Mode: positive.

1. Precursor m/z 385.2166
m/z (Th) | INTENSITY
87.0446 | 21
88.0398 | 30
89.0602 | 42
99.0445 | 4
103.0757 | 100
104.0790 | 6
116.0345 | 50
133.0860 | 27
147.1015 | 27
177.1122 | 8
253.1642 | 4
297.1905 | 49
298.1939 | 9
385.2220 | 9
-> Low-mass fragments fit 147.1015 C7H15O3+, 116.0345 C4H6NO3+, 103.0757 C5H11O2+, 89.0602 C4H9O2+, 88.0398 C3H6NO2+, 87.0446 C4H7O2+. Possible markers: 89.0602 (polyethylene glycol unit). No confident formula. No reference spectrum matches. Elutes at 2.4 min.

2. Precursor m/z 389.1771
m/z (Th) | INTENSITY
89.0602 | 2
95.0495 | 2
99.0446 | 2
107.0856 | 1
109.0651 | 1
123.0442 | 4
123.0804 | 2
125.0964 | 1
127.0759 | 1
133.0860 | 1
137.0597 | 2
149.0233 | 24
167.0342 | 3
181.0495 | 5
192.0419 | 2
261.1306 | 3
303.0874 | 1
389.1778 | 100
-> Low-mass fragments fit 127.0759 C7H11O2+, 123.0442 C7H7O2+, 109.0651 C7H9O+, 107.0856 C8H11+, 99.0446 C5H7O2+, 95.0495 C6H7O+, 89.0602 C4H9O2+. Candidate ion formulas, none certain: C22H29O4S+, score 0.29. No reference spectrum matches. Elutes at 2.5 min.

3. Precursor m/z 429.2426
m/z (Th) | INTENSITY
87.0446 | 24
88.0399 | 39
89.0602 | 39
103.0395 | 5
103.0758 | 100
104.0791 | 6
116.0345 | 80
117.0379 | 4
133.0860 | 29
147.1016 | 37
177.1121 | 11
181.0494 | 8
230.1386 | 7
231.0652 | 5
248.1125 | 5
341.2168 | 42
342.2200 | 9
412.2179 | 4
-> Low-mass fragments fit 147.1016 C7H15O3+, 116.0345 C4H6NO3+, 103.0758 C5H11O2+, 89.0602 C4H9O2+, 88.0399 C3H6NO2+, 87.0446 C4H7O2+. Possible markers: 89.0602 (polyethylene glycol unit). No confident formula. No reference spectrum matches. Elutes at 2.5 min.

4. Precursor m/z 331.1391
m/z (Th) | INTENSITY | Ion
83.0497 | 31 | C5H7O+
95.0496 | 11 | C6H7O+
99.0446 | 13 | C5H7O2+
101.0602 | 90 | C5H9O2+
111.0444 | 100 | C6H7O2+
123.0808 | 13 | 
129.0548 | 73 | C6H9O3+
137.0598 | 68 | C8H9O2+
147.0653 | 30 | C6H11O4+
151.0390 | 17 | C8H7O3+
151.0754 | 20 | C9H11O2+
163.0754 | 83 | C10H11O2+
167.0703 | 15 | C9H11O3+
185.0809 | 24 | C9H13O4+
189.0910 | 26 | C12H13O2+
203.0913 | 20 | C9H15O5+
251.1642 | 11 | 
331.1420 | 35 | precursor
-> Ion C15H23O8+, likely [M+H]+ of C15H22O8; structure open. Elutes at 2.6 min.

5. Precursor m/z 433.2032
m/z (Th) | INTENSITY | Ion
89.0601 | 4 | C4H9O2+
95.0506 | 2 | 
99.0445 | 4 | C5H7O2+
107.0497 | 3 | C7H7O+
109.0650 | 2 | C7H9O+
123.0807 | 2 | 
125.0962 | 2 | 
133.0861 | 2 | 
137.0613 | 2 | 
151.0389 | 2 | C8H7O3+
151.0756 | 2 | C9H11O2+
167.0703 | 15 | C9H11O3+
181.0495 | 16 | C9H9O4+
221.0802 | 2 | 
233.0807 | 8 | C13H13O4+
305.1570 | 3 | C12H26NaO7+
417.1530 | 6 | 
433.2040 | 100 | precursor
-> Ion C18H34NaO10+, likely [M+Na]+ of C18H34O10; structure open. This ion alone may not settle the call. Elutes at 2.6 min.

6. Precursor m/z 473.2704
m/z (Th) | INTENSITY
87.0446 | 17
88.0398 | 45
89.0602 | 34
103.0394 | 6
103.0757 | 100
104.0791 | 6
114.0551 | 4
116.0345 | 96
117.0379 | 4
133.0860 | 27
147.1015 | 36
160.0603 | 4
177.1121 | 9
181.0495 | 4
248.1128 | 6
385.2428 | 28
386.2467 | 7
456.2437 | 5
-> Low-mass fragments fit 147.1015 C7H15O3+, 116.0345 C4H6NO3+, 103.0757 C5H11O2+, 103.0394 C4H7O3+, 89.0602 C4H9O2+, 88.0398 C3H6NO2+, 87.0446 C4H7O2+. Possible markers: 89.0602 (polyethylene glycol unit). Candidate ion formulas, none certain: C19H41N2O11+, score 0.18. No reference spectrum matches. Elutes at 2.6 min.

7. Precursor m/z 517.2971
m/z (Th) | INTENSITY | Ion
87.0446 | 16 | C4H7O2+
88.0398 | 44 | C3H6NO2+
89.0602 | 31 | C4H9O2+
103.0757 | 88 | C5H11O2+
104.0790 | 5 | 
114.0553 | 4 | C5H8NO2+
116.0345 | 100 | C4H6NO3+
117.0379 | 5 | 
133.0860 | 24 | 
147.1015 | 33 | C7H15O3+
155.0701 | 5 | C8H11O3+
160.0604 | 4 | C6H10NO4+
173.0810 | 9 | C8H13O4+
177.1119 | 8 | C8H17O4+
248.1125 | 7 | C10H18NO6+
429.2691 | 15 | 
500.2704 | 4 | 
517.2998 | 4 | precursor
-> Ion formula probably C22H41N6O8+. The call may need more than this one scan. Elutes at 2.7 min.

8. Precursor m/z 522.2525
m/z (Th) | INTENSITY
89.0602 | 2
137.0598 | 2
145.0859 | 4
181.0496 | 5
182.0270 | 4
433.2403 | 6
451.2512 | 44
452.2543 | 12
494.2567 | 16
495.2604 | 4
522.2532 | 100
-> Low-mass fragments fit 145.0859 C7H13O3+, 89.0602 C4H9O2+. No confident formula. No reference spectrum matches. Elutes at 2.7 min.

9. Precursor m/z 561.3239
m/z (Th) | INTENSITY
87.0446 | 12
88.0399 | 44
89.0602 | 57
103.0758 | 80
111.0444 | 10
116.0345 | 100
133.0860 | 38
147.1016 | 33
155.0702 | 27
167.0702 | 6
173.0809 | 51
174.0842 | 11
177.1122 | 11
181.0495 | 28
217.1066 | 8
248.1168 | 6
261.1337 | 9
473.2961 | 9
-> Low-mass fragments fit 155.0702 C8H11O3+, 147.1016 C7H15O3+, 116.0345 C4H6NO3+, 111.0444 C6H7O2+, 103.0758 C5H11O2+, 89.0602 C4H9O2+, 88.0399 C3H6NO2+, 87.0446 C4H7O2+. Possible markers: 89.0602 (polyethylene glycol unit). No confident formula. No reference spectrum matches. Elutes at 2.8 min.

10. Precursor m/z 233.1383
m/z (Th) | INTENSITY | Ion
83.0497 | 14 | C5H7O+
87.0810 | 5 | C5H11O+
101.0601 | 90 | C5H9O2+
102.0634 | 6 | 
105.0914 | 5 | C5H13O2+
111.0444 | 100 | C6H7O2+
112.0476 | 8 | 
129.0547 | 85 | C6H9O3+
130.0580 | 7 | 
147.0652 | 40 | C6H11O4+
215.1277 | 34 | C11H19O4+
216.1311 | 5 | 
-> Tentatively neopentyl glycol adipate, CC(C)(CO)COC(=O)CCCCC(=O)O (C11H20O5, [M+H]+). Likely class: Hydroxy acids and derivatives. Elutes at 2.8 min.
Candidates for C11H20O5 [M+H]+, with the chance of each: neopentyl glycol adipate, CC(C)(CO)COC(=O)CCCCC(=O)O, p=51%; 6-(3-hydroxypentoxy)-6-oxohexanoic acid, CCC(O)CCOC(=O)CCCCC(=O)O, p=4%; other, p=45%

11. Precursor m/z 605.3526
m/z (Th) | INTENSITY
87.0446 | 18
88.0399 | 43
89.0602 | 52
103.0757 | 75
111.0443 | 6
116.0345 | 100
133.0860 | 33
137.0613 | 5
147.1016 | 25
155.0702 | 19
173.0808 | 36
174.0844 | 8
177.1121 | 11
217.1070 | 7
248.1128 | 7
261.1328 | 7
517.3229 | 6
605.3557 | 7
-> Low-mass fragments fit 155.0702 C8H11O3+, 147.1016 C7H15O3+, 116.0345 C4H6NO3+, 111.0443 C6H7O2+, 103.0757 C5H11O2+, 89.0602 C4H9O2+, 88.0399 C3H6NO2+, 87.0446 C4H7O2+. Possible markers: 89.0602 (polyethylene glycol unit). Candidate ion formulas, none certain: C31H49N4O8+, score 0.15. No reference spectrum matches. Elutes at 2.9 min.

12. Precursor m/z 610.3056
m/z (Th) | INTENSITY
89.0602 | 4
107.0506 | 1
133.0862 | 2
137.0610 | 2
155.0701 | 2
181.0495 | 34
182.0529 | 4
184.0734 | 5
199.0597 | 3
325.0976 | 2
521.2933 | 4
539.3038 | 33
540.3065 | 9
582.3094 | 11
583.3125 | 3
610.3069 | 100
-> Low-mass fragments fit 155.0701 C8H11O3+, 89.0602 C4H9O2+. No confident formula. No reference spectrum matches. Elutes at 2.9 min.

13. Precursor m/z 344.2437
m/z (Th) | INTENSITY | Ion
76.0400 | 77 | C2H6NO2+
81.0705 | 44 | C6H9+
93.0704 | 22 | C7H9+
95.0860 | 67 | C7H11+
99.0445 | 20 | C5H7O2+
107.0859 | 27 | C8H11+
109.1015 | 54 | C8H13+
121.1014 | 27 | C9H13+
135.1168 | 21 | C10H15+
137.0597 | 54 | C8H9O2+
163.0753 | 26 | C10H11O2+
181.0495 | 83 | C9H9O4+
182.0529 | 100 | 
215.1795 | 21 | C16H23+
233.1899 | 30 | C16H25O+
251.2003 | 68 | C16H27O2+
308.2219 | 23 | C18H30NO3+
326.2324 | 48 | C18H32NO4+
-> Ion formula probably C18H34NO5+. Elutes at 2.9 min.
Candidates for C18H33NO5 [M+H]+, with the chance of each: O=C(O)CNC(=O)CCCCCCCCC(=O)CCCCCCO (in silico), p=13%; other, p=87%

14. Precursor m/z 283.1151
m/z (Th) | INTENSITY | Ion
81.0704 | 6 | C6H9+
93.0703 | 5 | C7H9+
95.0496 | 10 | C6H7O+
95.0860 | 8 | C7H11+
97.0652 | 6 | C6H9O+
99.0445 | 11 | C5H7O2+
107.0859 | 7 | C8H11+
111.0808 | 6 | C7H11O+
121.0286 | 12 | C7H5O2+
123.0807 | 6 | 
149.0960 | 6 | C10H13O+
191.1066 | 7 | C12H15O2+
223.1359 | 10 | 
231.1378 | 6 | 
247.1325 | 6 | 
249.1487 | 6 | 
265.1481 | 9 | 
283.1154 | 100 | precursor
-> Ion formula probably C12H20NaO6+. This ion alone may not settle the call. Elutes at 3.0 min.

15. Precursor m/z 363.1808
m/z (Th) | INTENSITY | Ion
93.0703 | 36 | C7H9+
95.0496 | 41 | C6H7O+
97.0652 | 35 | C6H9O+
99.0445 | 100 | C5H7O2+
101.0601 | 30 | C5H9O2+
107.0858 | 33 | C8H11+
109.0651 | 51 | C7H9O+
111.0820 | 30 | 
117.0549 | 68 | C5H9O3+
123.0806 | 45 | 
125.0962 | 35 | 
149.0961 | 31 | C10H13O+
165.0908 | 41 | C10H13O2+
183.1020 | 32 | C10H15O3+
251.1251 | 57 | 
331.1919 | 35 | 
347.1898 | 36 | 
349.2032 | 66 | 
-> Ion formula probably C20H27O6+. Elutes at 3.1 min.

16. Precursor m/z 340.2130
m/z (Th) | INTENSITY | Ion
76.0399 | 39 | C2H6NO2+
81.0705 | 34 | C6H9+
93.0704 | 48 | C7H9+
95.0507 | 29 | 
95.0860 | 40 | C7H11+
97.0653 | 29 | C6H9O+
99.0445 | 36 | C5H7O2+
107.0858 | 42 | C8H11+
109.0651 | 41 | C7H9O+
111.0807 | 30 | C7H11O+
123.0806 | 35 | 
125.0963 | 47 | 
135.0806 | 35 | 
137.0597 | 100 | C8H9O2+
175.0754 | 33 | C11H11O2+
247.1691 | 61 | C16H23O2+
249.1851 | 31 | C16H25O2+
267.1958 | 42 | C16H27O3+
-> Ion formula probably C18H30NO5+. Elutes at 3.1 min.

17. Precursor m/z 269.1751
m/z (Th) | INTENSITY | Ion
81.0713 | 38 | 
93.0704 | 29 | C7H9+
95.0860 | 32 | C7H11+
107.0859 | 33 | C8H11+
109.1015 | 26 | C8H13+
119.0858 | 27 | C9H11+
123.0806 | 46 | 
123.1171 | 35 | C9H15+
127.1119 | 27 | C8H15O+
133.1013 | 31 | 
137.0962 | 26 | C9H13O+
165.0699 | 31 | 
183.0834 | 38 | 
183.1043 | 100 | 
210.1854 | 35 | 
211.0754 | 43 | 
233.1536 | 46 | C15H21O2+
251.1682 | 25 | 
-> Ion formula C15H25O4+; adduct and structure open. Elutes at 3.2 min.

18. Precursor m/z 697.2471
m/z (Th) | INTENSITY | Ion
79.0549 | 8 | C6H7+
81.0341 | 12 | C5H5O+
81.0713 | 5 | 
83.0506 | 7 | 
89.0603 | 6 | C4H9O2+
91.0547 | 6 | C7H7+
93.0705 | 4 | C7H9+
95.0496 | 8 | C6H7O+
95.0861 | 4 | C7H11+
97.0663 | 4 | 
105.0705 | 4 | C8H9+
107.0496 | 5 | C7H7O+
123.0807 | 4 | 
137.0615 | 4 | 
181.0495 | 23 | C9H9O4+
184.0735 | 5 | C9H12O4+•
233.0846 | 4 | 
697.2465 | 100 | precursor
-> [M+Na]+ of C34H42O14; a weak lead is COc1cc(CC(CO)C(CO)Cc2ccc(OC3OC(COC(=O)c4ccc(O)c(OC)c4)C(O)C(O)C3O)c(OC)c2)ccc1O or something close to it. This ion alone may not settle the call. Elutes at 3.2 min.

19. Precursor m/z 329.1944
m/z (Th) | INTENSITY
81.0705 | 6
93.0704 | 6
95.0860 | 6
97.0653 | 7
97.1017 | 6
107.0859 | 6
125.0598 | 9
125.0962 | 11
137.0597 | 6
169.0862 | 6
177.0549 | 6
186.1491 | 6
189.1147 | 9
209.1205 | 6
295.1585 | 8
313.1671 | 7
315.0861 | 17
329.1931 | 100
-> Low-mass fragments fit 125.0598 C7H9O2+, 107.0859 C8H11+, 97.1017 C7H13+, 97.0653 C6H9O+, 95.0860 C7H11+, 93.0704 C7H9+, 81.0705 C6H9+. No confident formula. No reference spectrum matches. Elutes at 3.3 min.

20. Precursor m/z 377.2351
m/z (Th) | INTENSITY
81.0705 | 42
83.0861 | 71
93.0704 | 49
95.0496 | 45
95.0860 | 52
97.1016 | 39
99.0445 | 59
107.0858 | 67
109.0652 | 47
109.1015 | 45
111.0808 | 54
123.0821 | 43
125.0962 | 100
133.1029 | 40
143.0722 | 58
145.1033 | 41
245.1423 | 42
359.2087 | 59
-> Low-mass fragments fit 111.0808 C7H11O+, 109.1015 C8H13+, 109.0652 C7H9O+, 107.0858 C8H11+, 99.0445 C5H7O2+, 97.1016 C7H13+, 95.0860 C7H11+, 95.0496 C6H7O+, 93.0704 C7H9+, 83.0861 C6H11+, 81.0705 C6H9+. Candidate ion formulas, none certain: C22H34ClN2O+, score 0.08. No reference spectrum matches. Elutes at 3.3 min.

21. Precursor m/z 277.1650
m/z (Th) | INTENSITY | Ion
83.0861 | 31 | C6H11+
93.0703 | 7 | C7H9+
95.0860 | 4 | C7H11+
97.0652 | 15 | C6H9O+
101.0965 | 11 | C6H13O+
105.0702 | 4 | C8H9+
107.0859 | 5 | C8H11+
109.1015 | 6 | C8H13+
115.0756 | 100 | C6H11O2+
116.0789 | 8 | 
121.0650 | 5 | C8H9O+
133.1013 | 5 | 
139.0752 | 5 | C8H11O2+
157.1011 | 4 | C12H13+
167.0703 | 4 | 
189.1119 | 4 | C9H17O4+
-> Ion C13H25O6+, likely [M+H]+ of C13H24O6; structure open. Elutes at 3.4 min.

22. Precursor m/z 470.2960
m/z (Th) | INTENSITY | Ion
89.0613 | 11 | 
97.1030 | 4 | 
99.0458 | 5 | 
107.0873 | 4 | 
125.0981 | 7 | 
133.0879 | 6 | 
201.1156 | 8 | 
215.1315 | 100 | C14H17NO+•
216.1349 | 13 | 
259.1586 | 11 | 
303.1863 | 7 | 
347.2059 | 4 | 
435.2593 | 10 | C21H39O9+
-> Ion formula C21H44NO10+; adduct and structure open. This scan alone may not settle the call. Elutes at 3.4 min.

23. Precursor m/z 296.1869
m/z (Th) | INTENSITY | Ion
81.0705 | 4 | C6H9+
95.0860 | 6 | C7H11+
105.0704 | 7 | C8H9+
107.0495 | 49 | C7H7O+
107.0858 | 4 | C8H11+
109.0651 | 5 | C7H9O+
111.0807 | 5 | C7H11O+
123.0807 | 5 | 
125.0599 | 6 | C7H9O2+
127.1119 | 4 | C8H15O+
133.0649 | 100 | C9H9O+
134.0682 | 6 | 
177.0909 | 6 | C11H13O2+
191.1066 | 10 | C12H15O2+
209.1171 | 15 | C12H17O3+
210.1206 | 5 | 
-> Ion formula probably C16H26NO4+. Elutes at 3.4 min.

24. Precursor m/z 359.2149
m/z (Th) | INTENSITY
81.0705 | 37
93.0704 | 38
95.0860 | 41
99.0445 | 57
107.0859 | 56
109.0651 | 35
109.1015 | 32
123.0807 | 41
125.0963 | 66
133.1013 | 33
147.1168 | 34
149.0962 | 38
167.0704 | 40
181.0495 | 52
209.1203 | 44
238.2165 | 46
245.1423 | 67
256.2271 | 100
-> Low-mass fragments fit 149.0962 C10H13O+, 147.1168 C11H15+, 109.1015 C8H13+, 109.0651 C7H9O+, 107.0859 C8H11+, 99.0445 C5H7O2+, 95.0860 C7H11+, 93.0704 C7H9+, 81.0705 C6H9+. No confident formula. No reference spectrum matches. Elutes at 3.4 min.

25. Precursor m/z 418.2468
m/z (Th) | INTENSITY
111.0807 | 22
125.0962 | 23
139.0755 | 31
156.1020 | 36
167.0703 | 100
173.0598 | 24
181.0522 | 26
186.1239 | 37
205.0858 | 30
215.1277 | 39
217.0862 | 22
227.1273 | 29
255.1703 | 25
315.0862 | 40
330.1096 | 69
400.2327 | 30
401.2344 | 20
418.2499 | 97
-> Low-mass fragments fit 156.1020 C8H14NO2+, 111.0807 C7H11O+. No confident formula. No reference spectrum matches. Elutes at 3.4 min.

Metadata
Source given for the study: environmental samples
Instrument: Q Exactive
Preparation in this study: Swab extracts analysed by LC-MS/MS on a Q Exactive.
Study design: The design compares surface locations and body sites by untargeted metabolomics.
Material: car surface swab
Dataset: MS Human habitat Group 3
